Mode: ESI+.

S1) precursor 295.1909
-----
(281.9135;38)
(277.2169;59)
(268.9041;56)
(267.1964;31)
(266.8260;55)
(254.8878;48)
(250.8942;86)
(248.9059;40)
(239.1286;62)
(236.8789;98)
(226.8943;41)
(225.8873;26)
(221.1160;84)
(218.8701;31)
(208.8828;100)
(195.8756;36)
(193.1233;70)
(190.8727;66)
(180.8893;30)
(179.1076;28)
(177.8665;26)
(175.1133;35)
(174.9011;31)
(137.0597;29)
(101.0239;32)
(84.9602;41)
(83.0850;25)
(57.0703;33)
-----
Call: Losses from the precursor: CO to 267.1964, C4H8 to 239.1286. By mass alone: 101.0239 C4H5O3+, 57.0703 C4H9+. The spectrum may be mixed. Retention time: 13.5 min. Energy setting: 32.

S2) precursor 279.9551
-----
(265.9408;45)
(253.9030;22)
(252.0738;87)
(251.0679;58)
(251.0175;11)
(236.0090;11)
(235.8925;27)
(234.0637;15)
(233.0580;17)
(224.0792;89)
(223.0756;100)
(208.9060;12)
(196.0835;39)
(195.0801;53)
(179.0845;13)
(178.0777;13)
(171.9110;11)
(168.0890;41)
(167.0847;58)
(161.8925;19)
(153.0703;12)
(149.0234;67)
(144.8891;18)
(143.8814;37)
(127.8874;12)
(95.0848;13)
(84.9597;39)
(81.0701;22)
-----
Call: Reads as inorganic or metal-containing ion. This scan alone may not settle the call. Estimated probability 0.78. The spectrum may be mixed. Retention time: 13.5 min. Energy setting: 32.

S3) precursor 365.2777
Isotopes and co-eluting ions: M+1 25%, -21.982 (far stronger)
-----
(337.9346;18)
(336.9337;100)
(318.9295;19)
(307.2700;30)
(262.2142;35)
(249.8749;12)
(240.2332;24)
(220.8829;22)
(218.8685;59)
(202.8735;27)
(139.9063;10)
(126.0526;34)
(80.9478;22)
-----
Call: Best ion formula, uncertain: C19H38N2NaO3+. Some main peaks are unassigned, so the spectrum may be mixed. Retention time: 13.5 min. Energy setting: 32.

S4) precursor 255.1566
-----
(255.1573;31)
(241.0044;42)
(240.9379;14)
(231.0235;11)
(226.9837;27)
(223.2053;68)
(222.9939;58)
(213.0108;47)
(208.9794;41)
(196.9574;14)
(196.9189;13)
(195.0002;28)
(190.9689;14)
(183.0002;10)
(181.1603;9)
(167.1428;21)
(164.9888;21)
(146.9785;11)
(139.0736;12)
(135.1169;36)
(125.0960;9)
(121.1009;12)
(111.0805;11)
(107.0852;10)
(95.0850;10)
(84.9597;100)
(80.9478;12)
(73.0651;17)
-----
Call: By mass alone: 73.0651 C4H9O+. The spectrum may be mixed. Retention time: 13.5 min. Energy setting: 32.

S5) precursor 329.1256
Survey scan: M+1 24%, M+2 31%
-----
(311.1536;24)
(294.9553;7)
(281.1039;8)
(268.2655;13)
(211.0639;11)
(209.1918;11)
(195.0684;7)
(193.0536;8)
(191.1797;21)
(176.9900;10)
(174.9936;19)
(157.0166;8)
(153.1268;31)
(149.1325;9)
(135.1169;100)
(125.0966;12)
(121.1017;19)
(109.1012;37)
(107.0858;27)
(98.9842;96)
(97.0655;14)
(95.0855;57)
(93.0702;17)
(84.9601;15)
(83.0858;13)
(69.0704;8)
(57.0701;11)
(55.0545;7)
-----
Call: By mass alone: 149.1325 C11H17+, 135.1169 C10H15+, 125.0966 C8H13O+, 121.1017 C9H13+, 109.1012 C8H13+, 107.0858 C8H11+, 95.0855 C7H11+, 93.0702 C7H9+, 83.0858 C6H11+, 69.0704 C5H9+, 57.0701 C4H9+, 55.0545 C4H7+. Formula candidates: C15H22ClN2O4+ (score 0.14, explains 62%). Retention time: 13.5 min. Energy setting: 32.

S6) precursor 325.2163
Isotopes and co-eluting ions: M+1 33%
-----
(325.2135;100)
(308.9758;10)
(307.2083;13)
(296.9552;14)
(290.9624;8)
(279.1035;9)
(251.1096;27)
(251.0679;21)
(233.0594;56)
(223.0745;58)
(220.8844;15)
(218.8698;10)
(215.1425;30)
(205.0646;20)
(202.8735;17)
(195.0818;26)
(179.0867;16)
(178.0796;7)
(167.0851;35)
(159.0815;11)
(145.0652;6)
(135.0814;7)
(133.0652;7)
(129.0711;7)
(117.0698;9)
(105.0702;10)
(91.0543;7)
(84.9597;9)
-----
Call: By mass alone: 117.0698 C9H9+, 105.0702 C8H9+, 91.0543 C7H7+. Retention time: 13.6 min. Energy setting: 32.

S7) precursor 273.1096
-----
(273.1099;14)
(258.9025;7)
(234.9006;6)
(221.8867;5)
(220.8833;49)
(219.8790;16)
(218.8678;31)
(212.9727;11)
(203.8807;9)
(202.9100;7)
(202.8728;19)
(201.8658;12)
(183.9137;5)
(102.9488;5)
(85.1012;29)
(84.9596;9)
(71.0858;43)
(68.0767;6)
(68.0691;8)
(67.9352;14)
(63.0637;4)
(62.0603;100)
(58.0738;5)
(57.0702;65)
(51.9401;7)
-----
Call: Reads as inorganic or metal-containing ion. This scan alone may not settle the call. Estimated probability 0.78. The spectrum may be mixed. Retention time: 13.6 min. Energy setting: 32.

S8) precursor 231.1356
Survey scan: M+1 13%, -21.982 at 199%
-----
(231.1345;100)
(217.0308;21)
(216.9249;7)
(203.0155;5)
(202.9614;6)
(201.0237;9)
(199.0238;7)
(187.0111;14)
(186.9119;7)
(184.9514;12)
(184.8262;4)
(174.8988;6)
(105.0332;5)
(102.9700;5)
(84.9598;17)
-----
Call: Best ion formula, uncertain: C13H20NaO2+. Another ion of the same compound would help confirm this. Retention time: 13.6 min. Energy setting: 32.

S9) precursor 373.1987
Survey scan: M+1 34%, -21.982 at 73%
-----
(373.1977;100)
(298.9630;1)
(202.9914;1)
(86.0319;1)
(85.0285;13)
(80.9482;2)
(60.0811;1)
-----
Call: By mass alone: 85.0285 C4H5O2+, 60.0811 C3H10N+. Retention time: 13.6 min. Energy setting: 32.

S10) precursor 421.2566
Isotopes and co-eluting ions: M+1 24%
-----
(403.2472;100) C22H36NaO5+ (H2O lost)
(377.2627;63)
(80.9483;35)
-----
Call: Best ion formula, uncertain: C22H38NaO6+. This scan alone may not settle the call. Estimated probability 0.70. Retention time: 13.6 min. Energy setting: 32.

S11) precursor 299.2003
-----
(285.8613;17)
(285.1333;9)
(285.0294;15)
(283.0429;12)
(281.1897;10) C20H25O+ (H2O lost)
(271.8591;10)
(267.0179;10)
(255.8604;15)
(253.1986;8)
(215.1435;8) C15H19O+ (C5H8O lost)
(201.1287;9)
(171.1155;9)
(159.1165;9) C12H15+
(145.1013;100) C11H13+
(95.0857;10) C7H11+
(93.0704;8) C7H9+
(84.9604;10)
-----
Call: Best ion formula, uncertain: C20H27O2+. Estimated probability 0.84. The spectrum may be mixed. Retention time: 13.6 min. Energy setting: 32.

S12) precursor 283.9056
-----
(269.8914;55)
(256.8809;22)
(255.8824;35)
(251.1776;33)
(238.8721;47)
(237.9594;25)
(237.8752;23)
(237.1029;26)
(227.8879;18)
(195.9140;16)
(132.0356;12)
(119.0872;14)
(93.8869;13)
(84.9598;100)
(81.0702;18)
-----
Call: Reads as inorganic or metal-containing ion. Estimated probability 0.80. The spectrum may be mixed. Retention time: 13.6 min. Energy setting: 32.

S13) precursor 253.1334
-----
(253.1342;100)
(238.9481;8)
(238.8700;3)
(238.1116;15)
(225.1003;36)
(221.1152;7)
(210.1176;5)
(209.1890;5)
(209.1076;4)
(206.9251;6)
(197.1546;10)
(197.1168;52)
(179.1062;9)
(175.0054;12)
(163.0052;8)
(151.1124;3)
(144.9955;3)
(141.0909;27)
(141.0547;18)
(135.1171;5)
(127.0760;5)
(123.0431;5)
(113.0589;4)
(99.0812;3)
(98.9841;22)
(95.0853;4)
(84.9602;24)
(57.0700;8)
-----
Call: By mass alone: 151.1124 C10H15O+, 95.0853 C7H11+, 57.0700 C4H9+. The spectrum may be mixed. Retention time: 13.6 min. Energy setting: 32.

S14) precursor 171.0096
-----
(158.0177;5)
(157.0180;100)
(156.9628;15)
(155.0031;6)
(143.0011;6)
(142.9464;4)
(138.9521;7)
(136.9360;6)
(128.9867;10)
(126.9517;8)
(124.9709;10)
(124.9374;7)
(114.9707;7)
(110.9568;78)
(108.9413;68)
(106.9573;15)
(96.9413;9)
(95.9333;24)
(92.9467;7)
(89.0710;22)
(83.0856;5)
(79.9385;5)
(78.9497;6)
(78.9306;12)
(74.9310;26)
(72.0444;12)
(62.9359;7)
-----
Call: Reads as inorganic or metal-containing ion. Estimated probability 0.80. The spectrum may be mixed. Retention time: 13.7 min. Energy setting: 32.

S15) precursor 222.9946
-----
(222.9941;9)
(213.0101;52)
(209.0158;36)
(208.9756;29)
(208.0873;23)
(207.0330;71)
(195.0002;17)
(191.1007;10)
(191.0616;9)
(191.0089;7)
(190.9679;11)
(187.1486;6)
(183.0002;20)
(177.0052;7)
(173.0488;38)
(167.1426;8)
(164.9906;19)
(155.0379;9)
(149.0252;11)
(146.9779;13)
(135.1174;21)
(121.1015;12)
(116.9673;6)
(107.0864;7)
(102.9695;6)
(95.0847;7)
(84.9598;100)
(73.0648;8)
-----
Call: No confident match or formula. The spectrum may be mixed. Retention time: 13.7 min. Energy setting: 32.

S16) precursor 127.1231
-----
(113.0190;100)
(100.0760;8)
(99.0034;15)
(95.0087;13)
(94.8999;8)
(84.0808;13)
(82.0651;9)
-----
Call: Best ion formula, uncertain: C7H15N2+. The call may need more than this one scan. Some main peaks are unassigned, so the spectrum may be mixed. The spectrum may be mixed. Retention time: 13.7 min. Energy setting: 32.

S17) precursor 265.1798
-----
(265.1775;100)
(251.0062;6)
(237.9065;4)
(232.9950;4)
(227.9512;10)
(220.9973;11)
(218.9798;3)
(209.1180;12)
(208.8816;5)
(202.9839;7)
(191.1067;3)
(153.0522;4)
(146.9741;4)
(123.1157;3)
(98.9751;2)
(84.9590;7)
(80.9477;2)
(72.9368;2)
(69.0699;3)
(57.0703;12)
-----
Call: Losses from the precursor: C4H8 to 209.1180. By mass alone: 69.0699 C5H9+, 57.0703 C4H9+. The spectrum may be mixed. Retention time: 13.7 min. Energy setting: 32.

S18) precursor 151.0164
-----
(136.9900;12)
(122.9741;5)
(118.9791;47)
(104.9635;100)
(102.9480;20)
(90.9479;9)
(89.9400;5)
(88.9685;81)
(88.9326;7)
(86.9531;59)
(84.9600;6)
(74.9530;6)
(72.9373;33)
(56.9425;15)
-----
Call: Reads as inorganic or metal-containing ion. Estimated probability 0.80. The spectrum may be mixed. Retention time: 13.7 min. Energy setting: 32.

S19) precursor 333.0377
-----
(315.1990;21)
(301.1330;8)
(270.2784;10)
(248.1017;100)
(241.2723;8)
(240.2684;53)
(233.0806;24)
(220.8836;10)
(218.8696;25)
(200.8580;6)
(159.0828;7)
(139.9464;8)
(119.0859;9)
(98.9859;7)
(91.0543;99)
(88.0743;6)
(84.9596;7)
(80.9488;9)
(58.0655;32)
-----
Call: By mass alone: 119.0859 C9H11+, 91.0543 C7H7+, 58.0655 C3H8N+. The spectrum may be mixed. Retention time: 13.7 min. Energy setting: 32.

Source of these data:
Instrument: Thermo Q Exactive HF-X Orbitrap
Run details: run type: pooled QC; material: Seminal plasma; chromatography: Reversed phase; Acquity UPLC HSS T3 C18 (100 x 2.1mm, 1.8um)
Study: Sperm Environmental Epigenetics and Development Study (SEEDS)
